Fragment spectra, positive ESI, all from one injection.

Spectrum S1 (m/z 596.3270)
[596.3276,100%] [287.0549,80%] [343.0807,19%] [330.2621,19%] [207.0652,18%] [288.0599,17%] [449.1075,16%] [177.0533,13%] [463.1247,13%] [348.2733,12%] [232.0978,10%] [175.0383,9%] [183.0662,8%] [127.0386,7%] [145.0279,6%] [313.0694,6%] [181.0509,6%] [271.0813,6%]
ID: Tentative composition C27H50NO13+. A better scan would help confirm this. tR 152 s.
Peaks: 596.3276 = C27H50NO13+ precursor; 348.2733 = C18H38NO5+; 330.2621 = C18H36NO4+; 313.0694 = C17H13O6+; 287.0549 = C15H11O6+; 271.0813 = C12H15O7+; 207.0652 = C11H11O4+; 183.0662 = C12H9NO+•; 177.0533 = C10H9O3+; 175.0383 = C10H7O3+; 145.0279 = C9H5O2+; 127.0386 = C6H7O3+

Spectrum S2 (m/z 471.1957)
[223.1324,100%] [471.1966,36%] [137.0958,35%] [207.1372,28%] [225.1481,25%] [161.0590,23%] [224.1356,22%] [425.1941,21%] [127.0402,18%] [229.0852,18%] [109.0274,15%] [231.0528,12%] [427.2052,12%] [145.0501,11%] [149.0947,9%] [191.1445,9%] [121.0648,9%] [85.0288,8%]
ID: Tentative composition C24H32NaO8+. A better scan would help confirm this. tR 153 s.
Peaks: 471.1966 = C24H32NaO8+ precursor; 229.0852 = C14H13O3+; 225.1481 = C13H21O3+; 223.1324 = C13H19O3+; 207.1372 = C13H19O2+; 161.0590 = C10H9O2+; 149.0947 = C10H13O+; 137.0958 = C9H13O+; 121.0648 = C8H9O+; 109.0274 = C6H5O2+; 85.0288 = C4H5O2+

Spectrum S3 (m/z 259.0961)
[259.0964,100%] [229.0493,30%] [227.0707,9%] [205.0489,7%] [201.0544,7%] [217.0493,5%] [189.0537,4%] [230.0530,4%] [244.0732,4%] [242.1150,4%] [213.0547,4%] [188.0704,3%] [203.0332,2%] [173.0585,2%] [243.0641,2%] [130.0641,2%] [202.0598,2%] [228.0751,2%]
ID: Ion C15H15O4+, likely [M+H]+ of C15H14O4; structure open. tR 151 s.
Candidates for C15H14O4 [M+H]+, with the chance of each: Xanthoxyletin, COc1c2c(cc3oc(=O)ccc13)OC(C)(C)C=C2 24%; 5-Methoxyseselin, COc1cc2c(c3oc(=O)ccc13)C=CC(C)(C)O2 7%; something else 69%
Peaks: 259.0964 = C15H15O4+ precursor; 244.0732 = C14H12O4+•; 243.0641 = C14H11O4+ (loss of CH4); 229.0493 = C13H9O4+ (loss of C2H6); 217.0493 = C12H9O4+ (loss of C3H6); 213.0547 = C13H9O3+ (loss of C2H6O); 205.0489 = C11H9O4+ (loss of C4H6); 203.0332 = C11H7O4+ (loss of C4H8); 201.0544 = C12H9O3+ (loss of C3H6O); 189.0537 = C11H9O3+ (loss of C4H6O); 173.0585 = C11H9O2+ (loss of C4H6O2)

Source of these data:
Organism or sample type: Citrus sinensis
Mass spectrometer: maXis 4G
Preparation in this study: Leaves extracted with ethanol; LC-MS on a maXis 4G QTOF mass spectrometer.
Extract: ethanol
Material: leaf
Method: maXis 4G LC-MS
Project: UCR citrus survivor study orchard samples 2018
